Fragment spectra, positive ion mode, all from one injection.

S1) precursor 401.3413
81.0700 9 C6H9+
83.0855 9 C6H11+
95.0854 12 C7H11+
119.0857 9 C9H11+
133.1015 22 C10H13+
149.0962 9 C10H13O+
365.3199 23 C27H41+ loss of 2 H2O
383.3309 100 C27H43O+ loss of H2O
384.3354 18
401.3416 20 C27H45O2+ precursor
[M+H]+ of C27H44O2; a weak lead is 7-Oxocholesterol, CC(C)CCCC(C)C1CCC2C3C(=O)C=C4CC(O)CCC4(C)C3CCC12C or something close to it. Confidence 0.53. Retention 6.9 min.
Structure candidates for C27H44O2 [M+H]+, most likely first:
- 14% 7-Oxocholesterol, CC(C)CCCC(C)C1CCC2C3C(=O)C=C4CC(O)CCC4(C)C3CCC12C
- 12% alfacalcidol, C=C1C(=CC=C2CCCC3(C)C2CCC3C(C)CCCC(C)C)CC(O)CC1O
- 6% cholesta-5,7-dien-3beta,25-diol, CC(CCCC(C)(C)O)C1CCC2C3=CC=C4CC(O)CCC4(C)C3CCC21C
- 4% C=C1CCC(O)CC1=CC=C1CC(O)CC2(C)C1CCC2C(C)CCCC(C)C
- 4% cholesta-5,7-dien-3beta,4beta-diol, CC(C)CCCC(C)C1CCC2C3=CC=C4C(O)C(O)CCC4(C)C3CCC21C
- 60% something else

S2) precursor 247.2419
81.0700 32 C6H9+
95.0856 53 C7H11+
107.0853 31 C8H11+
109.1012 22 C8H13+
121.1013 47 C9H13+
124.0869 79
135.1167 47 C10H15+
149.1328 28 C11H17+ loss of C7H14
163.1485 27 C12H19+ loss of C6H12
247.2421 100 C18H31+ precursor
Ion formula C18H31+; adduct and structure open. Confidence 1.00. Retention 7.0 min.

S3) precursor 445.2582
81.0702 10 C6H9+
86.0390 6
97.0473 5
104.0995 5
109.1018 8 C8H13+
161.8526 6
165.0909 12 C10H13O2+
197.0810 100 C10H13O4+
237.1117 7 C13H17O4+
Ion formula probably C26H37O6+. Confidence 0.87. Retention 7.0 min.

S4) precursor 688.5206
57.0703 22 C4H9+
71.0859 23 C5H11+
84.8680 6
89.0598 100 C4H9O2+
133.0857 37 C6H13O3+
326.3078 6
427.9173 5
626.7520 7
[M+NH4]+ of C34H70O12; a weak lead is CCCCCCCCCCCCOCCOCCOCCOCCOCCOCCOCCOCCOCCOCCOCCO or something close to it. Confidence 0.54. Retention 7.0 min.
Structure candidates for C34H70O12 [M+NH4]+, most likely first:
- 54% CCCCCCCCCCCCOCCOCCOCCOCCOCCOCCOCCOCCOCCOCCOCCO
- 46% something else

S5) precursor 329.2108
90.9765 11
171.0811 4 C12H11O+
187.1117 100 C13H15O+
188.1149 3
213.1257 4
220.9348 5
227.1431 5 C16H19O+
268.2621 5
269.1894 7 C19H25O+ loss of C2H4O2
329.2106 16 C21H29O3+ precursor
C21H29O3+; most likely C21H28O3 as [M+H]+. No structure assigned. A better scan would help confirm this. Confidence 0.89. Retention 7.0 min.
Structure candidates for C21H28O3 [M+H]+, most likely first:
- 44% methyl 7-oxodehydroabietate, COC(=O)C1(C)CCCC2(C)c3ccc(C(C)C)cc3C(=O)CC12
- 9% COC(=O)C1(C)CCCC2(C)c3cc(O)c(C(C)C)cc3C=CC12
- 8% C=C(C)c1cc(O)cc2c1CCC1C(C)(C(=O)OC)CCCC21C
- 39% something else

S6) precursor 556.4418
57.0704 32 C4H9+
71.0859 21 C5H11+
73.0651 7 C4H9O+
85.1012 14 C6H13+
89.0598 100 C4H9O2+
90.9767 6
133.0859 37 C6H13O3+
177.1122 13 C8H17O4+
216.9223 4
480.6515 3
[M+NH4]+ of C28H58O9; probably Octaethylene glycol monododecyl ether, CCCCCCCCCCCCOCCOCCOCCOCCOCCOCCOCCOCCO or a near isomer. Confidence 0.74. Retention 7.1 min.
Structure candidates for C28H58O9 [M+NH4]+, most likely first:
- 74% Octaethylene glycol monododecyl ether, CCCCCCCCCCCCOCCOCCOCCOCCOCCOCCOCCOCCO
- 26% something else

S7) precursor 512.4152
57.0703 35 C4H9+
71.0859 27 C5H11+
84.0214 4
85.1012 19 C6H13+
89.0598 100 C4H9O2+
133.0858 50 C6H13O3+
139.1292 4
139.9243 5
164.9382 5
190.0958 4
[M+NH4]+ of C26H54O8; a weak lead is Dodecylheptaglycol, CCCCCCCCCCCCOCCOCCOCCOCCOCCOCCOCCO or something close to it. Confidence 0.51. Retention 7.1 min.
Structure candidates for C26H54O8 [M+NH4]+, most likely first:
- 51% Dodecylheptaglycol, CCCCCCCCCCCCOCCOCCOCCOCCOCCOCCOCCO
- 49% something else

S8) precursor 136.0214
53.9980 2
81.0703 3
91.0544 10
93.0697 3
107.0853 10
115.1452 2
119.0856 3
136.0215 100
No formula scored well. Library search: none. Retention 7.1 min.

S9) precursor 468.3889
57.0704 24 C4H9+
70.0655 15
71.0858 27 C5H11+
73.0652 4 C4H9O+
85.1014 17 C6H13+
89.0598 100
133.0859 38
177.1122 6
283.1747 5 C12H27O7+
451.3624 11 C24H51O7+ loss of NH3
[M+NH4]+ of C24H50O7; a weak lead is Hexaethylene glycol monododecyl ether, CCCCCCCCCCCCOCCOCCOCCOCCOCCOCCO or something close to it. Confidence 0.56. Retention 7.1 min.
Structure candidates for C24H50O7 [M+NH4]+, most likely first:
- 56% Hexaethylene glycol monododecyl ether, CCCCCCCCCCCCOCCOCCOCCOCCOCCOCCO
- 44% something else

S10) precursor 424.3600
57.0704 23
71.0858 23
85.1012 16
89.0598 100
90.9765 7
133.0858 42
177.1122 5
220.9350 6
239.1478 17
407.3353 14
Small ions: 133.0858 C6H13O3+, 89.0598 C4H9O2+, 85.1012 C6H13+, 71.0858 C5H11+, 57.0704 C4H9+. No formula scored well. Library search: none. Retention 7.1 min.

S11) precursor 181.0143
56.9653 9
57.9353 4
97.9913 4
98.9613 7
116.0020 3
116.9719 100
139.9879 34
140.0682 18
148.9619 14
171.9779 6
Reads as inorganic or metal-containing ion. Confidence 0.80. Retention 7.1 min.

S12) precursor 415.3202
64.9779 5
80.9484 5
93.0702 7 C7H9+
95.0859 7 C7H11+
109.1022 6 C8H13+
133.8573 4
187.1493 5
275.1661 18
289.2173 25 C19H29O2+
415.3205 100 C27H43O3+ precursor
Ion formula probably C27H43O3+. Confidence 0.87. Retention 7.2 min.
Structure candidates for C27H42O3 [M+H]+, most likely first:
- 20% CC=C1C(=O)C2C(CCC3(C)C(C(C)CCC(=O)OC)CCC23)C2(C)CCCCC12
- 80% something else

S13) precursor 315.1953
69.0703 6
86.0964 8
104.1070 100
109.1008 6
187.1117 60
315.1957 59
Ion formula probably C20H27O3+. Retention 7.2 min.

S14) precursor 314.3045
69.0700 10 C5H9+
71.0861 7 C5H11+
86.0964 7 C5H12N+
103.1043 6
104.1070 100 C5H14NO+
187.1119 32
203.0270 6
203.0687 9
241.7691 6
269.1880 8
Ion formula C19H40NO2+; adduct and structure open. A better scan would help confirm this. Confidence 0.97. Retention 7.2 min.
Structure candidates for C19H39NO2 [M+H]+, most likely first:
- 16% 3-(dimethylamino)propyl tetradecanoate, CCCCCCCCCCCCCC(=O)OCCCN(C)C
- 9% N-[(2R)-1-hydroxy-3-methylbutan-2-yl]tetradecanamide, CCCCCCCCCCCCCC(=O)NC(CO)C(C)C
- 75% something else

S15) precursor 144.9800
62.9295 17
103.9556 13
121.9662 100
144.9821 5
Reads as inorganic or metal-containing ion. A better scan would help confirm this. Confidence 0.78. Retention 7.2 min.

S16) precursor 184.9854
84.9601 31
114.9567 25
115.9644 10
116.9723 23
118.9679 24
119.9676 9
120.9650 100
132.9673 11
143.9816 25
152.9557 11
Reads as inorganic or metal-containing ion. Confidence 0.80. Retention 7.3 min.

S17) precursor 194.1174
58.0656 19 C3H8N+
71.9522 8
107.0491 3 C7H7O+ loss of C4H9NO
111.9685 5
112.9669 4
112.9784 4
129.9788 3
130.9890 3
135.0441 66 C8H7O2+ loss of C3H9N
194.1175 100 C11H16NO2+ precursor
C11H16NO2+; most likely C11H16NO2 as [M]+. No structure assigned. Confidence 0.81. Retention 7.3 min.
Structure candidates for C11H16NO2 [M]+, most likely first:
- 48% (4-carboxyphenyl)methyl-trimethylazanium, C[N+](C)(C)Cc1ccc(C(=O)O)cc1
- 3% (3-carboxyphenyl)methyl-trimethylazanium, C[N+](C)(C)Cc1cccc(C(=O)O)c1
- 49% something else

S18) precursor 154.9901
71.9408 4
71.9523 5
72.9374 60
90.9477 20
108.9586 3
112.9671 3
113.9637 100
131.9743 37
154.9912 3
Reads as inorganic or metal-containing ion. Confidence 0.80. Retention 7.3 min.

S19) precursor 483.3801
64.9776 1
80.9399 1
86.0078 1
89.0598 3
193.1205 18 C10H18NaO2+
313.2497 14 C20H34NaO+
321.2768 2 C19H38NaO2+
331.2608 18 C20H36NaO2+
423.7961 2
483.3824 100 C30H52NaO3+ precursor
Ion formula probably C30H52NaO3+. A better scan would help confirm this. Confidence 0.69. Retention 7.4 min.

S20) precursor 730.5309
89.0598 18 C4H9O2+
133.0858 11 C6H13O3+
227.2021 2
255.2319 100 C16H31O2+
256.2349 9
[M+NH4]+ of C36H72O13; probably CCCCCCCCCCCCCC(=O)OCCOCCOCCOCCOCCOCCOCCOCCOCCOCCOCCO or a near isomer. Class: Fatty Acyls. Confidence 0.74. Retention 7.4 min.
Structure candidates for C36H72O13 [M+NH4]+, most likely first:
- 74% CCCCCCCCCCCCCC(=O)OCCOCCOCCOCCOCCOCCOCCOCCOCCOCCOCCO
- 26% something else

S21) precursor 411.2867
54.9583 2
80.9477 3
161.8826 2
187.8151 2
200.1454 2
259.1673 27 C15H24NaO2+
263.2830 2
327.2295 4 C20H32NaO2+ loss of C5H8O
411.2867 100 C25H40NaO3+ precursor
C25H40NaO3+; most likely C25H40O3 as [M+Na]+. No structure assigned. Class: Prenol lipids. A better scan would help confirm this. Confidence 0.73. Retention 7.4 min.
Structure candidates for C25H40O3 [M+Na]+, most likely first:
- 9% CCC1CC(CC)C2C3CC(CC3C(=O)OCOCC3(C)CC4CCC3C4)C12
- 8% CCC1CC(CC)C2C3CC(CC3C(=O)OCOC3(CC)CC4CCC3C4)C12
- 83% something else

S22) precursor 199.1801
74.0967 100 C4H12N+
90.9768 49
91.0541 50 C7H7+
100.0758 35 C5H10NO+ loss of C6H13N
115.9642 13
117.9595 56
134.9724 7
135.9701 32
158.1539 17 C9H20NO+ loss of C2H3N
199.1799 27 C11H23N2O+ precursor
Ion formula probably C11H23N2O+. Confidence 0.61. Retention 7.4 min.
Structure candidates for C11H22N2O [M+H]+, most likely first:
- 49% 3-cyclohexyl-1,1-diethylurea, CCN(CC)C(=O)NC1CCCCC1
- 51% something else

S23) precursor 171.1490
55.0547 8 C4H7+
72.0447 55 C3H6NO+ loss of C6H13N
72.9375 4
83.0857 13 C6H11+ loss of C3H8N2O
88.9523 3
89.0710 86 C3H9N2O+ loss of C6H10
130.9661 8
147.9693 4
148.9779 19
171.1493 100 C9H19N2O+ precursor
[M+H]+ of C9H18N2O; best candidate, uncertain: 3-Cyclohexyl-1,1-dimethylurea, CN(C)C(=O)NC1CCCCC1. Confidence 0.59. Retention 7.4 min.
Structure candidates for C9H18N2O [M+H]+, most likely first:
- 59% 3-Cyclohexyl-1,1-dimethylurea, CN(C)C(=O)NC1CCCCC1
- 41% something else

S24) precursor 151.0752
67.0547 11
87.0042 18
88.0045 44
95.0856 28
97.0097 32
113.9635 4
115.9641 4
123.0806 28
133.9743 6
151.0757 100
Ion formula C9H11O2+; adduct and structure open. A better scan would help confirm this. Retention 7.4 min.

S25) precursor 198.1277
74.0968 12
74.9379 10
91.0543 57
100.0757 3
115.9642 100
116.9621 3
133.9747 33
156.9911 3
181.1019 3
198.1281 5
Ion formula C14H16N+; adduct and structure open. Much of the strong signal is not assigned to this ion. Retention 7.5 min.

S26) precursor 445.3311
73.0471 27
91.0574 100
151.0753 88 C9H11O2+
165.0916 13 C10H13O2+
167.0555 25
177.0912 89 C11H13O2+
189.0906 14 C12H13O2+
191.1066 59 C12H15O2+
205.1230 68 C13H17O2+
359.0289 57
Ion formula C28H45O4+; adduct and structure open. A better scan would help confirm this. Confidence 0.93. Retention 7.5 min.

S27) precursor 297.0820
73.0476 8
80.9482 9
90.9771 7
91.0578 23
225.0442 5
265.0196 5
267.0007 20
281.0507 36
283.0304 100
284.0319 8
Reads as iron adduct ion (FeC10H25O4S+). Confidence 0.68. Retention 7.6 min.

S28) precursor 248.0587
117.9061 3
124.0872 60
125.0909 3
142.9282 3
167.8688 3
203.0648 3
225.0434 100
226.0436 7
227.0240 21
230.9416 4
Reads as siloxane background ion. Confidence 0.95. Retention 7.6 min.

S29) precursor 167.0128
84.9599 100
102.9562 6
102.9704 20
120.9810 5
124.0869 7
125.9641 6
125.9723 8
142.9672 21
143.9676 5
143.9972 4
Reads as inorganic or metal-containing ion. Confidence 0.80. Retention 7.6 min.

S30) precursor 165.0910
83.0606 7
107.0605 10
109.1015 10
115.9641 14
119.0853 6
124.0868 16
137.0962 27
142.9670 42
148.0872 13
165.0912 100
Ion formula C10H13O2+; adduct and structure open. Retention 7.7 min.

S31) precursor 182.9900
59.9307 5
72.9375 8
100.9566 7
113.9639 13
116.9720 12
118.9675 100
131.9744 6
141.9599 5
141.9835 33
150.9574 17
Reads as inorganic or metal-containing ion. Confidence 0.80. Retention 7.7 min.

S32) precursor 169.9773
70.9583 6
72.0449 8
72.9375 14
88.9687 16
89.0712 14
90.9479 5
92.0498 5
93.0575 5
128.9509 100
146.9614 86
Reads as inorganic or metal-containing ion. Confidence 0.80. Retention 7.7 min.

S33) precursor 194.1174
58.0657 18 C3H8N+
71.9522 4
107.0491 3 C7H7O+ loss of C4H9NO
111.9685 8
112.9669 7
129.9792 4
130.9775 3
135.0441 56 C8H7O2+ loss of C3H9N
148.9771 4
194.1176 100 C11H16NO2+ precursor
C11H16NO2+; most likely C11H16NO2 as [M]+. No structure assigned. Confidence 0.75. Retention 7.8 min.
Structure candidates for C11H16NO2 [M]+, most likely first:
- 53% (4-carboxyphenyl)methyl-trimethylazanium, C[N+](C)(C)Cc1ccc(C(=O)O)cc1
- 47% something else

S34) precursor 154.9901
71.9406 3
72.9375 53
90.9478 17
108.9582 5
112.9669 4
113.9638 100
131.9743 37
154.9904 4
Reads as inorganic or metal-containing ion. Confidence 0.80. Retention 7.8 min.

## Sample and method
Source: Rattus norvegicus
Acquired on: Q Exactive
Preparation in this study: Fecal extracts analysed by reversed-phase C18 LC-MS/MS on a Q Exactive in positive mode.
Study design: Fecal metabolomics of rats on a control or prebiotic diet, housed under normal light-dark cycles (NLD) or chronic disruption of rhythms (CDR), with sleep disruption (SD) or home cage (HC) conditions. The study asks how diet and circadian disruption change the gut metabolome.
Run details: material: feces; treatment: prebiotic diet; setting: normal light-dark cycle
Dataset: ONR Primary - Rat - fecal
